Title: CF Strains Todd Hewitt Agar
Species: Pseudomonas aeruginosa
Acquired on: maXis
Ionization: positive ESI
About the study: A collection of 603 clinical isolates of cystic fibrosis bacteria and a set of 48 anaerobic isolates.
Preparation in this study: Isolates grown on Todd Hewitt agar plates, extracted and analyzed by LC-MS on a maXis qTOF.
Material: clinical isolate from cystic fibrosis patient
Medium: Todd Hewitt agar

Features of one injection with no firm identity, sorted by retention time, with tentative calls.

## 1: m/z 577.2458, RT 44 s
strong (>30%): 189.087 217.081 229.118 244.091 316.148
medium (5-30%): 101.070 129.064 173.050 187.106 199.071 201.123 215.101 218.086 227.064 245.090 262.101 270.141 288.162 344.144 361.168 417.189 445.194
Ion C22H37N6O12+, likely [M+H]+ of C22H36N6O12; structure open. Likely class: Carboxylic acids and derivatives. (p = 0.89).
Peak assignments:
m/z 101.070 C4H9N2O+
m/z 187.106 C8H15N2O3+
m/z 201.123 C9H17N2O3+
m/z 215.101 C9H15N2O4+
m/z 244.091 C9H14N3O5+
m/z 270.141 C7H20N5O6+
m/z 344.144 C14H22N3O7+

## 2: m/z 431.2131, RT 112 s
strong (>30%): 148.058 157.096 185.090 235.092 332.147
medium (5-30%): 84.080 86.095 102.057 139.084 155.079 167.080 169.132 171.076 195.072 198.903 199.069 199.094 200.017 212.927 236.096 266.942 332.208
Fragments with one fitting formula: 86.095 C5H12N+, 84.080 C5H10N+. Often a marker: 86.095 (leucine or isoleucine immonium); isomers are possible.

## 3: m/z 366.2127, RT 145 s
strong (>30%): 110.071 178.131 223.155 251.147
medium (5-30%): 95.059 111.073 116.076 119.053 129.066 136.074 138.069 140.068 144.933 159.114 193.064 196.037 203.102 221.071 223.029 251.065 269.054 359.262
Best ion formula, uncertain: C17H28N5O4+. (p = 0.58).
Peak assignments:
m/z 95.059 C5H7N2+
m/z 110.071 C5H8N3+
m/z 129.066 C5H9N2O2+
m/z 159.114 C7H15N2O2+
m/z 193.064 C14H9O+
m/z 203.102 C8H15N2O4+
m/z 223.155 C11H19N4O+
m/z 251.147 C12H19N4O2+
Chance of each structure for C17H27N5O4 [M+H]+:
CCC(C)C(NC(=O)C(N)Cc1cnc[nH]1)C(=O)N1CCCC1C(=O)O: 0.18
CC(C)CC(NC(=O)C(N)Cc1cnc[nH]1)C(=O)N1CCCC1C(=O)O: 0.08
CCC(C)C(N)C(=O)NC(Cc1cnc[nH]1)C(=O)N1CCCC1C(=O)O: 0.07
CC(C)CC(NC(=O)C(Cc1cnc[nH]1)NC(=O)C1CCCN1)C(=O)O: 0.05
CC(C)CC(NC(=O)C1CCCN1C(=O)C(N)Cc1cnc[nH]1)C(=O)O: 0.04
not listed: 0.58

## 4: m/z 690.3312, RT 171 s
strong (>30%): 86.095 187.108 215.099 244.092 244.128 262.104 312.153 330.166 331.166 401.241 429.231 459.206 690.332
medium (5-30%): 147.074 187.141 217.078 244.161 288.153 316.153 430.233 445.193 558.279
Ion C28H48N7O13+, likely [M+H]+ of C28H47N7O13; structure open. (p = 0.75).
Peak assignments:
m/z 86.095 C5H12N+
m/z 187.108 C8H15N2O3+
m/z 215.099 C4H15N4O6+
m/z 690.332 precursor

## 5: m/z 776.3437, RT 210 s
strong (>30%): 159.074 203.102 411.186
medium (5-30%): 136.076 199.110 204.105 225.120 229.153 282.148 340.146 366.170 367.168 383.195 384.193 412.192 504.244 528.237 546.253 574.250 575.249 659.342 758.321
Ion C35H50N7O13+, likely [M+H]+ of C35H49N7O13; structure open. This scan alone may not settle the call. (p = 0.85).
Peak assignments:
m/z 136.076 C8H10NO+
m/z 199.110 C14H15O+
m/z 229.153 C11H21N2O3+
m/z 282.148 C18H20NO2+
m/z 659.342 C32H47N6O9+

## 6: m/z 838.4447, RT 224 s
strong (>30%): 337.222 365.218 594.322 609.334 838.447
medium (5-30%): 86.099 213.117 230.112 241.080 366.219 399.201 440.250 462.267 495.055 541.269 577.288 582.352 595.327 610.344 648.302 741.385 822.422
Ion C41H60N9O10+, likely [M+H]+ of C41H59N9O10; structure open. Likely class: Peptidomimetics. This scan alone may not settle the call. (p = 0.90).
Chance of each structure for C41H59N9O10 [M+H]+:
CCC(C)C(NC(=O)C1CCCN1C(=O)CNC(=O)C1CCCN1C(=O)C(Cc1ccccc1)NC(=O)C1CCCN1)C(=O)N1CCCC1C(=O)NC(CC(N)=O)C(=O)O: 0.42
CC(C)CC(NC(=O)C1CCCN1C(=O)CNC(=O)C1CCCN1C(=O)C(Cc1ccccc1)NC(=O)C1CCCN1)C(=O)N1CCCC1C(=O)NC(CC(N)=O)C(=O)O (in silico): 0.04
not listed: 0.54

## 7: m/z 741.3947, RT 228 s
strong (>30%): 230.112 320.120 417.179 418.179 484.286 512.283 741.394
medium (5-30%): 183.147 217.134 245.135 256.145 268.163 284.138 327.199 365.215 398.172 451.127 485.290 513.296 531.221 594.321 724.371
[M+H]+ of C36H52N8O9; a weak lead is CCC(C)C(NC(=O)C1CCCN1C(=O)CNC(=O)C1CCCN1C(=O)C(N)Cc1ccccc1)C(=O)N1CCCC1C(=O)NC(CC(N)=O)C(=O)O or something close to it. Likely class: Polypeptides. This scan alone may not settle the call. (p = 0.62).
Peak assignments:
m/z 217.134 C13H17N2O+
m/z 245.135 C8H17N6O3+
m/z 268.163 C13H22N3O3+
m/z 284.138 C16H18N3O2+
m/z 320.120 C10H18N5O7+
m/z 451.127 C16H19N8O8+
m/z 531.221 C24H31N6O8+
m/z 741.394 precursor
Chance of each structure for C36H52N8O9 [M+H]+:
CCC(C)C(NC(=O)C1CCCN1C(=O)CNC(=O)C1CCCN1C(=O)C(N)Cc1ccccc1)C(=O)N1CCCC1C(=O)NC(CC(N)=O)C(=O)O: 0.62
not listed: 0.38

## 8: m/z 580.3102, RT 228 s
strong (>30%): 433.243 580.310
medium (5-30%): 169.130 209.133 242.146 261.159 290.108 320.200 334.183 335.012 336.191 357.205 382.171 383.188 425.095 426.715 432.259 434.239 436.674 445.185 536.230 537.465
[M+Na]+ of C29H43N5O6; a weak lead is CC(C)C(N)C(=O)NC(C(=O)N1CCCC1C(=O)N1CCCC1C(=O)NC(Cc1ccccc1)C(=O)O)C(C)C or something close to it. This ion alone may not settle the call. (p = 0.58).
Peak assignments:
m/z 169.130 C7H18N2NaO+
m/z 209.133 C16H17+
m/z 334.183 C14H25N5NaO3+
m/z 383.188 C15H28N4NaO6+
m/z 580.310 precursor
